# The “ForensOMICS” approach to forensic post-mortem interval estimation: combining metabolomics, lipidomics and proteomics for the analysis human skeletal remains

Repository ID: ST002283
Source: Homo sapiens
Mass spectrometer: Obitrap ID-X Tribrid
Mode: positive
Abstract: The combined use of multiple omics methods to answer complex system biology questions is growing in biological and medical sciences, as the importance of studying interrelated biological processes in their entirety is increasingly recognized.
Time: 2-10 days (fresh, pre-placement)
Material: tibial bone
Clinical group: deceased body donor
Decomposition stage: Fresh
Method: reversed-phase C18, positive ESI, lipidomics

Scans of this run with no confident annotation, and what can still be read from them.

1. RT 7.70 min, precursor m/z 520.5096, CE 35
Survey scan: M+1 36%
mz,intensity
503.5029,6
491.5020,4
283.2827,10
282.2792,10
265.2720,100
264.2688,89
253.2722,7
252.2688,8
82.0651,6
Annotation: The ion is C34H66NO2+. Much of the strong signal is not assigned to this ion.

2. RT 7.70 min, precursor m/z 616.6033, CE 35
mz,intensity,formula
616.6029,100,precursor
350.3421,17,C23H44NO+
347.8474,2,
283.2963,2,
280.7488,3,
221.1383,3,
177.1121,6,
134.0893,3,
133.0858,14,
90.0631,3,
89.0596,23,
87.0439,3,C4H7O2+
85.1009,3,C6H13+
Annotation: The ion is C41H78NO2+. A better scan would help confirm this. The spectrum may be mixed.

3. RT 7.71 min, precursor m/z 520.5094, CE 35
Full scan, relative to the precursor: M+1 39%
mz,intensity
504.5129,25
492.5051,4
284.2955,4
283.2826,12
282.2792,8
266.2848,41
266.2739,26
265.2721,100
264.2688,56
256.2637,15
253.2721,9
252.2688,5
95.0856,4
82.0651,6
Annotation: The ion is C34H66NO2+. Much of the strong signal is not assigned to this ion.

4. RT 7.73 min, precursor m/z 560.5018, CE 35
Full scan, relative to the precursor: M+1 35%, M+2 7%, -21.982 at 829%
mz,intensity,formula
533.8631,25,
515.7651,25,
473.2067,23,
445.3502,21,
401.2571,26,
195.1224,45,
188.9435,23,
177.1116,26,
176.2194,20,
133.0860,60,
93.8585,21,
89.0595,100,
87.0439,41,C4H7O2+
73.0283,23,C3H5O2+
Annotation: Likely the lipid Cer 34:1;O2 (C34H67NO3, [M+Na]+). Another ion of the same compound would help confirm this.

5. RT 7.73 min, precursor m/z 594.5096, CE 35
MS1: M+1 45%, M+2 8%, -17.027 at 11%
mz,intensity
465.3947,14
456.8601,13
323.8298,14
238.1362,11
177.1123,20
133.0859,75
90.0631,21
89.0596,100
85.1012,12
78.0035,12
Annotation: Fragments with one fitting formula: 89.0596 C4H9O2+, 85.1012 C6H13+. No formula scored well. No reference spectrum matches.

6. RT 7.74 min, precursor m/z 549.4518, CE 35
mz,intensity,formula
221.1391,8,
199.1252,11,
195.1014,20,C11H15O3+
177.1122,29,
167.1062,10,C10H15O2+
153.8722,6,
149.0959,9,C10H13O+
133.0858,79,
124.0803,10,
89.0596,100,
87.0439,17,C4H7O2+
85.1010,12,C6H13+
73.0648,6,C4H9O+
73.0283,22,C3H5O2+
Annotation: Best ion formula, uncertain: C34H61O5+. Another ion of the same compound would help confirm this. The spectrum may be mixed.

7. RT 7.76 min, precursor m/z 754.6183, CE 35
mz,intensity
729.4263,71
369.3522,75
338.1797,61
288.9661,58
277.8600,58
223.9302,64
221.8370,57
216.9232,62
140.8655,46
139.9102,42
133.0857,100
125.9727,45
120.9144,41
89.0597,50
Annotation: Best ion formula, uncertain: C44H84NO8+. A better scan would help confirm this. Much of the strong signal is not assigned to this ion.

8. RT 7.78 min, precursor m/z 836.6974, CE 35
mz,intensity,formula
705.9699,15,
537.3761,12,
517.9250,15,
516.9173,12,
506.5562,12,
409.7719,14,
366.2201,12,C24H30O3+•
184.0729,13,C9H12O4+•
177.1120,45,
134.0896,19,
133.0859,87,
131.0701,11,C6H11O3+
117.0910,16,C6H13O2+
89.0596,100,
Annotation: Best ion formula, uncertain: C50H94NO8+. The spectrum may be mixed.

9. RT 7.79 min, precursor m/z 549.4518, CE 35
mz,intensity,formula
221.1384,14,
199.1255,6,
195.1016,37,C11H15O3+
177.1122,26,
177.0906,9,C11H13O2+
167.1070,6,C10H15O2+
149.0963,8,C10H13O+
133.0860,52,
102.0677,6,
89.0596,100,
87.0440,13,C4H7O2+
85.1011,10,C6H13+
83.0854,7,C6H11+
73.0284,20,C3H5O2+
Annotation: Best ion formula, uncertain: C34H61O5+. Another ion of the same compound would help confirm this. The spectrum may be mixed.

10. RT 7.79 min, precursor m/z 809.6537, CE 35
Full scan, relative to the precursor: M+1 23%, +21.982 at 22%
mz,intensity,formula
809.6569,5,precursor
184.0735,100,C5H15NO4P+
124.9998,7,C2H6O4P+
Annotation: Likely the lipid SM 42:4;O2 (C47H89N2O6P, [M+H]+).

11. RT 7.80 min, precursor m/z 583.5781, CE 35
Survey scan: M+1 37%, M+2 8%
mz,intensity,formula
520.5099,45,C34H66NO2+ loss of C2H9NO
502.4998,7,C34H64NO+ loss of C2H11NO2
282.2795,12,C18H36NO+
264.2690,100,C18H34N+
252.2689,9,C17H34N+
82.0651,2,
Annotation: Tentatively the lipid Cer 36:1;O2 (C36H71NO3, [M+NH4]+).

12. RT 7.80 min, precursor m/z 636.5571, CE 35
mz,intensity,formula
622.4924,8,
382.0455,8,
283.1764,13,
266.2698,9,
221.1380,20,
177.1122,21,
133.0858,52,
117.0907,12,C6H13O2+
97.1012,14,C7H13+
89.0596,100,
88.0757,13,
87.0440,29,C4H7O2+
85.1012,8,C6H13+
84.9354,8,
Annotation: Best ion formula, uncertain: C39H74NO5+. This spectrum alone may not be enough to confirm it. The spectrum may be mixed.

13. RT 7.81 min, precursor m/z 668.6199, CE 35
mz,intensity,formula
668.6201,100,precursor
311.2949,92,C20H39O2+
311.2734,3,
283.2635,90,C18H35O2+
221.1378,4,
199.1254,3,
177.1121,11,
134.0895,4,
133.0860,21,
90.0630,4,
89.0596,38,
87.0441,6,C4H7O2+
85.1011,8,C6H13+
83.0855,4,C6H11+
Annotation: Best ion formula, uncertain: C41H82NO5+. The spectrum may be mixed.

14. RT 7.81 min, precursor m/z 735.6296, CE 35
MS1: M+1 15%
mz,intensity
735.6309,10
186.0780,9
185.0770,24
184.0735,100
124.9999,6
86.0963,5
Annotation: Lipid SM 36:0;O2 (C41H85N2O6P, [M+H]+); chains and positions are not fixed. The selected precursor is its M+2 isotope peak.

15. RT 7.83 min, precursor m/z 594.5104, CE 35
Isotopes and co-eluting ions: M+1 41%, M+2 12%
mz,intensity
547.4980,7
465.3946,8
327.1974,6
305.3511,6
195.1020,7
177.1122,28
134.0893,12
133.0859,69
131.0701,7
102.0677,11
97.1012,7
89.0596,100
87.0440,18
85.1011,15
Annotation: Fragments with one fitting formula: 131.0701 C6H11O3+, 97.1012 C7H13+, 89.0596 C4H9O2+, 87.0440 C4H7O2+, 85.1011 C6H13+. No formula scored well. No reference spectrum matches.

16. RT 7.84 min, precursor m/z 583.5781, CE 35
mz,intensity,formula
538.5399,4,
521.5145,2,
520.5096,52,C34H66NO2+ loss of C2H9NO
502.4994,7,C34H64NO+ loss of C2H11NO2
283.2822,4,
282.2794,17,C18H36NO+
265.2719,2,
264.2688,100,C18H34N+
252.2686,8,C17H34N+
236.2375,3,
133.0860,6,
89.0596,13,
87.0441,3,
82.0652,3,
Annotation: Tentatively the lipid Cer 36:1;O2 (C36H71NO3, [M+NH4]+). The spectrum may be mixed.

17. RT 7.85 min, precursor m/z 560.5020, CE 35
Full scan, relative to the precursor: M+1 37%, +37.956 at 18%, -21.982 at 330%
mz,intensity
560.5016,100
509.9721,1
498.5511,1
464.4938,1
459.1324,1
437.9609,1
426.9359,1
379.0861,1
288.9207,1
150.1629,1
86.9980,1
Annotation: The ion is C34H67NNaO3+. Another ion of the same compound would help confirm this.

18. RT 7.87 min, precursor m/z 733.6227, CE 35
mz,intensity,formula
733.6256,7,precursor
221.1382,2,
199.1253,2,
184.0735,100,C5H15NO4P+
177.1123,5,
133.0860,12,
124.9998,4,
89.0596,12,
87.0440,2,
86.0963,6,C5H12N+
Annotation: C41H86N2O6P+; most likely C41H85N2O6P as [M+H]+. No structure assigned. Likely class: Sphingolipids. The spectrum may be mixed.

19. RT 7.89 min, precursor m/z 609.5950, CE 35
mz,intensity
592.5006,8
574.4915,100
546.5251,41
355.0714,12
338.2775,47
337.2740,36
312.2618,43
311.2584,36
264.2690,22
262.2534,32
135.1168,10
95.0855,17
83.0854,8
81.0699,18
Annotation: The ion is C38H77N2O3+. Much of the strong signal is not assigned to this ion.

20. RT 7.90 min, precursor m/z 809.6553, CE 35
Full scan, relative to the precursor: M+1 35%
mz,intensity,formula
809.6546,3,precursor
749.4150,5,
635.6820,2,
617.6690,2,
184.0735,100,C5H15NO4P+
124.9998,7,C2H6O4P+
100.1120,2,
Annotation: C47H90N2O6P+; most likely C47H89N2O6P as [M+H]+. No structure assigned. Likely class: Sphingolipids.

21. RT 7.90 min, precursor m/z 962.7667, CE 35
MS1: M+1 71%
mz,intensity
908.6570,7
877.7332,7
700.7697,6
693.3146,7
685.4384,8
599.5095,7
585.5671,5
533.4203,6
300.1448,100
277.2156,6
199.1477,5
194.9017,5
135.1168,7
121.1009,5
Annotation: Fragments with one fitting formula: 135.1168 C10H15+, 121.1009 C9H13+. No formula scored well. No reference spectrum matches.

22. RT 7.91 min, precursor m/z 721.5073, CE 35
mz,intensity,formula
185.0782,13,
184.0748,100,C12H10NO+
125.0007,7,C2H6O4P+
86.0970,11,C5H12N+
Annotation: Best ion formula, uncertain: C44H70N2O4P+. Another ion of the same compound would help confirm this.

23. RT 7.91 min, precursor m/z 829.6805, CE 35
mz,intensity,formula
829.6822,2,precursor
184.0735,100,C5H15NO4P+
124.9999,7,C2H6O4P+
Annotation: Best ion formula, uncertain: C47H94N2O7P+.

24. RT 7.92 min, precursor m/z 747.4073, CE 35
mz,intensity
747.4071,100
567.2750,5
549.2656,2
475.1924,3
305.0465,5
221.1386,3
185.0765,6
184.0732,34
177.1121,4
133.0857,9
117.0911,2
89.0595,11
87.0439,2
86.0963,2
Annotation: Fragments with one fitting formula: 117.0911 C6H13O2+, 89.0595 C4H9O2+, 87.0439 C4H7O2+, 86.0963 C5H12N+. No formula scored well. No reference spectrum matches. The spectrum may be mixed.

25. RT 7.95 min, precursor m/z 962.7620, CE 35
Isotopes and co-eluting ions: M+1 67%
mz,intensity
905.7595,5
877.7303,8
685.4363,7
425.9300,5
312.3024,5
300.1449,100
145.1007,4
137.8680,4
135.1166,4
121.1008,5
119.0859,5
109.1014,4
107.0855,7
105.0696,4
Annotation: Fragments with one fitting formula: 119.0859 C9H11+, 107.0855 C8H11+. No formula scored well. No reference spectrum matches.

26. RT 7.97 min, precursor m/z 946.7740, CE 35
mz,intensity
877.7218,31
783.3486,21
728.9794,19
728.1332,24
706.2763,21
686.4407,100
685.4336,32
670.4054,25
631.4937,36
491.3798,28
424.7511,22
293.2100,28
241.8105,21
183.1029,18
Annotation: Best ion formula, uncertain: C57H104NO9+. A better scan would help confirm this. Much of the strong signal is not assigned to this ion. The spectrum may be mixed.

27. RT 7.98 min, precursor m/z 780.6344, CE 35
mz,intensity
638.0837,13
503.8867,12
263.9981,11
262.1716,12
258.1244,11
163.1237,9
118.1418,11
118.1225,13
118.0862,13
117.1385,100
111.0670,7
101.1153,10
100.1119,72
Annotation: Fragments with one fitting formula: 118.1225 C6H16NO+, 118.0862 C5H12NO2+, 117.1385 C6H17N2+, 100.1119 C6H14N+. No formula scored well. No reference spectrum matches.

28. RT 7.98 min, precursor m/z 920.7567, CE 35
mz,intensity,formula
851.7106,24,
573.4881,34,C37H65O4+
529.3901,14,
521.9148,13,
491.3743,13,C30H51O5+
465.3593,20,C31H47NO2+•
337.8836,11,
333.2474,12,
258.0979,100,C11H16NO6+
257.0998,39,
204.1382,12,C13H18NO+
159.1173,13,C12H15+
133.0862,25,
121.1010,13,C9H13+
Annotation: Best ion formula, uncertain: C55H102NO9+. A better scan would help confirm this. The spectrum may be mixed.

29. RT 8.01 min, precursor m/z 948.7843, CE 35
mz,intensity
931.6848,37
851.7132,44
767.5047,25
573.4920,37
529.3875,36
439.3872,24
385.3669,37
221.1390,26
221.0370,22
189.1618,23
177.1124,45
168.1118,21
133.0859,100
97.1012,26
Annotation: Fragments with one fitting formula: 97.1012 C7H13+. No formula scored well. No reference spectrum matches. The spectrum may be mixed.
